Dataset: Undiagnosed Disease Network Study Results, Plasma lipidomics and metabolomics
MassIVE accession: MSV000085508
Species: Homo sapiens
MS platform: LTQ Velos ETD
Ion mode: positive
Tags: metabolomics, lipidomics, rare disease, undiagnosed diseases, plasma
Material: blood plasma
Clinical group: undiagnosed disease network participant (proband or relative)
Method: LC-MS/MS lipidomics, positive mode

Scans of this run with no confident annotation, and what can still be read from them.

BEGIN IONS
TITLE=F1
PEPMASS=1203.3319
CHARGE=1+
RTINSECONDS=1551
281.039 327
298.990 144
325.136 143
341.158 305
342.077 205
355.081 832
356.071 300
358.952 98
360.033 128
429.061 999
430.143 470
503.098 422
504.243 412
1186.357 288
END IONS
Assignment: Likely siloxane background ion. This scan alone may not settle the call. Confidence 0.93.

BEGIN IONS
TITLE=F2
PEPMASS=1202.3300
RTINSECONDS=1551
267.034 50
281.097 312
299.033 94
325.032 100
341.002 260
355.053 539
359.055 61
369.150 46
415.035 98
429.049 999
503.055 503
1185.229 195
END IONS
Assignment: Likely siloxane background ion. This scan alone may not settle the call. Confidence 0.93.

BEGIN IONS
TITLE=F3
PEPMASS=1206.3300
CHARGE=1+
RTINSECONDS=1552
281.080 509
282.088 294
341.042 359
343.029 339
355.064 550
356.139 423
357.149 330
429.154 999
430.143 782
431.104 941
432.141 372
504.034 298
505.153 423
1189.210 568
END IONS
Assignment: Likely siloxane background ion. This scan alone may not settle the call. Confidence 0.93.

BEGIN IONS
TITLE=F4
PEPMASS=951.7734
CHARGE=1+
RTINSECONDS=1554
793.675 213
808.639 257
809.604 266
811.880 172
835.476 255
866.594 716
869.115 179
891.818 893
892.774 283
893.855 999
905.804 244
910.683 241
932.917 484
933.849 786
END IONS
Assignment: Tentative composition C59H103N2O7+. This ion alone may not settle the call.

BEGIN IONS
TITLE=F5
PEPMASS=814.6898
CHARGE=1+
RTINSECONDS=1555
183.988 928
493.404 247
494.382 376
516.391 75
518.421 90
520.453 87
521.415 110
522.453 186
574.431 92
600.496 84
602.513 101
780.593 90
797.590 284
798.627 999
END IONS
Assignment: Tentative composition C51H92NO6+.

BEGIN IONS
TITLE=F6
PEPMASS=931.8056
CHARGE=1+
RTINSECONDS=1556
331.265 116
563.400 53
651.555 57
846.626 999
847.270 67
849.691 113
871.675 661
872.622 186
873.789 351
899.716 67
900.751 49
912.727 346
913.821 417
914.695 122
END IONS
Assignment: Tentative composition C57H107N2O7+. This ion alone may not settle the call.

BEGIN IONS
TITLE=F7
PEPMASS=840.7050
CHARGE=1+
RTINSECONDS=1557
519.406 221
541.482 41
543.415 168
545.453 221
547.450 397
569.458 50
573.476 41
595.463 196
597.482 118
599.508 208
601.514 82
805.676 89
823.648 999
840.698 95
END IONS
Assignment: Tentative composition C53H94NO6+. Some main peaks are unassigned, so the spectrum may be mixed.

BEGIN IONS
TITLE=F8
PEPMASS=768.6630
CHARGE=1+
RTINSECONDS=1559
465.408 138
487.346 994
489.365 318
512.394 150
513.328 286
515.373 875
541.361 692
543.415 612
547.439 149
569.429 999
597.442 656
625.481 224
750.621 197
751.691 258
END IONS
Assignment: Tentative composition C53H86NO2+. This scan alone may not settle the call.

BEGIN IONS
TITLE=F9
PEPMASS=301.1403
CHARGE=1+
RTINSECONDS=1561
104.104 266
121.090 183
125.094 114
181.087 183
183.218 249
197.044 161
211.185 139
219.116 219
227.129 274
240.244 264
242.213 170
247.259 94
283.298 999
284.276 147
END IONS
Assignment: Ion formula C16H22NaO4+; adduct and structure open. This ion alone may not settle the call. Some main peaks are unassigned, so the spectrum may be mixed.

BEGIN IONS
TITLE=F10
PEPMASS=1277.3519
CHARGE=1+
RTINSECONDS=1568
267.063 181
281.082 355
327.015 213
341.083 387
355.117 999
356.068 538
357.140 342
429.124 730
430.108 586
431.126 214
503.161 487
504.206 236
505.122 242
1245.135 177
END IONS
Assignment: Likely siloxane background ion. This scan alone may not settle the call. Confidence 0.93.

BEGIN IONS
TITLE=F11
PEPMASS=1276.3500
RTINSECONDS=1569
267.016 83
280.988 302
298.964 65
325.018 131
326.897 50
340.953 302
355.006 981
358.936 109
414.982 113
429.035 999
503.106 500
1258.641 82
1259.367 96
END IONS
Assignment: Likely siloxane background ion. This scan alone may not settle the call. Confidence 0.93.

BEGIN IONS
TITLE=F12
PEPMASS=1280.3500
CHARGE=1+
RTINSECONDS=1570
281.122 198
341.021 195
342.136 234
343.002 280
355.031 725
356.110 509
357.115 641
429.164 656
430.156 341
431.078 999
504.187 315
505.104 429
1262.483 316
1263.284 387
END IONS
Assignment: Likely siloxane background ion. This scan alone may not settle the call. Confidence 0.93.

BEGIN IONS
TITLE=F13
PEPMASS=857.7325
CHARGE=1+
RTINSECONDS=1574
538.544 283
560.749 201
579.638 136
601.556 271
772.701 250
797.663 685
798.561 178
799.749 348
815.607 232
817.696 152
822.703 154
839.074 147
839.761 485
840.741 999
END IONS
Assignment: Tentative composition C53H97N2O6+. This ion alone may not settle the call.

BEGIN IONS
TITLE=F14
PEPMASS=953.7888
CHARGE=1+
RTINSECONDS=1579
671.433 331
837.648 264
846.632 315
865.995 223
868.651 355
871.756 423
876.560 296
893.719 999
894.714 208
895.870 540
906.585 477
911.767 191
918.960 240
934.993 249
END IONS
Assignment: Tentative composition C59H105N2O7+. This ion alone may not settle the call.

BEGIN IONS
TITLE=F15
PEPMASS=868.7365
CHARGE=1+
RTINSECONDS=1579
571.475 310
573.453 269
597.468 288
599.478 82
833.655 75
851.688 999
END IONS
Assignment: Ion formula C55H98NO6+; adduct and structure open. This scan alone may not settle the call. Some main peaks are unassigned, so the spectrum may be mixed.

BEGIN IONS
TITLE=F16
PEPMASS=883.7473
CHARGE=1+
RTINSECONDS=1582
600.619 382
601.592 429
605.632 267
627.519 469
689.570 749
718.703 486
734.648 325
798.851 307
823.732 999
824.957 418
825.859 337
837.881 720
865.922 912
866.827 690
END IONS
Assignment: Tentative composition C55H99N2O6+. This ion alone may not settle the call.

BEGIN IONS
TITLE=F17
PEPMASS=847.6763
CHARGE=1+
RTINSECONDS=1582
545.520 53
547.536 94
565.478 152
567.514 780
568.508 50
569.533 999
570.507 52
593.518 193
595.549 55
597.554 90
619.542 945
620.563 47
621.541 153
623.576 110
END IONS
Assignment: Ion formula C53H92NaO6+; adduct and structure open. This scan alone may not settle the call. Confidence 0.96.
Assigned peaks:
565.478 C33H66NaO5+
567.514 C39H67O2+
621.541 C37H74NaO5+
623.576 C43H75O2+

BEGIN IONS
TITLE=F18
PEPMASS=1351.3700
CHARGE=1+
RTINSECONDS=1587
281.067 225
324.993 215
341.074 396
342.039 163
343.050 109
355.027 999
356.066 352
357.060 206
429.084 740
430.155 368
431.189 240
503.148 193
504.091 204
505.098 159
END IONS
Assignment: Likely siloxane background ion. This scan alone may not settle the call. Confidence 0.93.

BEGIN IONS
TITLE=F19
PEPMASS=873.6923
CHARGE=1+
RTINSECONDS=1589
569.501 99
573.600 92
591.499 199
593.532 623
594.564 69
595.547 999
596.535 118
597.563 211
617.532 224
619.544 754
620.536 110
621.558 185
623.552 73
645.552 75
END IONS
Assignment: Ion formula C55H94NaO6+; adduct and structure open. This scan alone may not settle the call.

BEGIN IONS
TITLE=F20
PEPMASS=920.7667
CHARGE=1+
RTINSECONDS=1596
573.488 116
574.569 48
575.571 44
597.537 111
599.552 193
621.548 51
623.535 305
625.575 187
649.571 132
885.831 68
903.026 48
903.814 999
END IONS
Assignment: Tentative composition C59H102NO6+.

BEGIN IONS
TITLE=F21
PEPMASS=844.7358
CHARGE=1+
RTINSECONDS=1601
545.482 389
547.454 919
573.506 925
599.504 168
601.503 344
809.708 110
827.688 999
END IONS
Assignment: Ion formula C53H98NO6+; adduct and structure open. This scan alone may not settle the call.

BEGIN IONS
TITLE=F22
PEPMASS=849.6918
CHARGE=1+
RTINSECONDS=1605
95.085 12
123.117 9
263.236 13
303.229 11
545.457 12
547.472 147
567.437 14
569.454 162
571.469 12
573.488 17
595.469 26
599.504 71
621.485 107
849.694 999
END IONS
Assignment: Tentative composition C53H94NaO6+.
Assigned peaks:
95.085 C7H11+
123.117 C9H15+
263.236 C18H31O+
303.229 C18H32NaO2+
545.457 C35H61O4+
547.472 C35H63O4+
567.437 C35H60NaO4+
573.488 C37H65O4+
599.504 C39H67O4+
621.485 C39H66NaO4+
849.694 C53H94NaO6+ precursor

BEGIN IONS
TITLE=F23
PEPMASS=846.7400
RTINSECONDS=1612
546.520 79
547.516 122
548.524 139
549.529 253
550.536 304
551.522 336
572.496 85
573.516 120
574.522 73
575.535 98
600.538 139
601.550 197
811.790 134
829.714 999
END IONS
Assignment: Tentative composition C53H98NO6+. The selected precursor is its M+2 isotope peak.

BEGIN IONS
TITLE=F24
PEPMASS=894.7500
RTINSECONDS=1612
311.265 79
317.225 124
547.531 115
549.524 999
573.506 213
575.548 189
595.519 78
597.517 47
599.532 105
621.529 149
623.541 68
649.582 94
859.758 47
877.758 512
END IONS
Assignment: Tentative composition C57H100NO6+.

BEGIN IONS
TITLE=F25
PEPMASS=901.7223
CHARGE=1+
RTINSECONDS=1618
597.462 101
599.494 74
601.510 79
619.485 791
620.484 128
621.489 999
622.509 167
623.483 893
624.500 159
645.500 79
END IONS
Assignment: Ion formula C57H98NaO6+; adduct and structure open. This scan alone may not settle the call.

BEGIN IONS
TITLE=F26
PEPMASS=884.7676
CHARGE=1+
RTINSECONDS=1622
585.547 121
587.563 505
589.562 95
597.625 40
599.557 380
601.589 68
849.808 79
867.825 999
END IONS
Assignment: Tentative composition C56H102NO6+.

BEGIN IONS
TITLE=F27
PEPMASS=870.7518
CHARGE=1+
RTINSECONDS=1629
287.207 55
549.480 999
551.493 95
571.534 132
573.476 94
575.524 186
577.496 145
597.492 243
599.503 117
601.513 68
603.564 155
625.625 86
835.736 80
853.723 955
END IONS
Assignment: Ion formula C55H100NO6+; adduct and structure open.

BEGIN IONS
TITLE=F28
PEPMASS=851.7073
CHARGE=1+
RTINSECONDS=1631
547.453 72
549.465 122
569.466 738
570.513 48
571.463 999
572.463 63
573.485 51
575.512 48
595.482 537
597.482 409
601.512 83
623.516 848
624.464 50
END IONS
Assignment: Tentative composition C53H96NaO6+. This scan alone may not settle the call.

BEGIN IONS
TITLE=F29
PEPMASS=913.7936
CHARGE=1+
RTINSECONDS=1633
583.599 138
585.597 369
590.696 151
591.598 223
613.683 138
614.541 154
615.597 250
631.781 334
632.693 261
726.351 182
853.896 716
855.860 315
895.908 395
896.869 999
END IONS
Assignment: Tentative composition C57H105N2O6+. This ion alone may not settle the call.
